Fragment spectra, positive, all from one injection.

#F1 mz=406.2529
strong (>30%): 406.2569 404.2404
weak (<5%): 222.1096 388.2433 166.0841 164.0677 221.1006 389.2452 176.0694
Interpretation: Tentative composition C21H37NNaO5+. This ion alone may not settle the call. RT = 5.2 min

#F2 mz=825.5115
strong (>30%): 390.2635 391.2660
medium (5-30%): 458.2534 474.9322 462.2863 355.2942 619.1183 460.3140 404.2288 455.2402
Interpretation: Tentative composition C44H69N6O9+. This ion alone may not settle the call. Estimated probability 0.75. RT = 6.8 min.
Assigned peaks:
- 355.2942 C20H39N2O3+

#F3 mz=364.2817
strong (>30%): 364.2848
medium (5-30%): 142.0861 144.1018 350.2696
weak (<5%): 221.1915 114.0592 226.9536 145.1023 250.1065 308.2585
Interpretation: Tentative composition C22H38NO3+. A better scan would help confirm this. Estimated probability 0.51. RT = 7.0 min.
Assigned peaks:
- 142.0861 C7H12NO2+
- 144.1018 C7H14NO2+
- 221.1915 C15H25O+
- 308.2585 C19H34NO2+ loss of C3H4O
- 350.2696 C21H36NO3+ loss of CH2
- 364.2848 C22H38NO3+ (precursor)

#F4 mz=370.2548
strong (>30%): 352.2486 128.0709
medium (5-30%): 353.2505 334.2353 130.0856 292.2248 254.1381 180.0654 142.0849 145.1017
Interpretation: Tentative composition C20H36NO5+. Estimated probability 0.53. RT = 3.6 min.
Assigned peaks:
- 128.0709 C6H10NO2+
- 130.0856 C6H12NO2+
- 142.0849 C7H12NO2+
- 145.1017 C11H13+
- 180.0654 C9H10NO3+
- 254.1381 C13H20NO4+
- 292.2248 C18H30NO2+ loss of C2H6O3
- 334.2353 C20H32NO3+ loss of 2 H2O
- 352.2486 C20H34NO4+ loss of H2O

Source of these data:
Sample origin: Cyanobacteria
MS platform: maXis
Preparation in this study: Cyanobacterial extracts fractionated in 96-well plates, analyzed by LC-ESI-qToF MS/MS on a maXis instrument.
Method: LC-ESI-qToF MS/MS, maXis
Study: Cyanobacteria
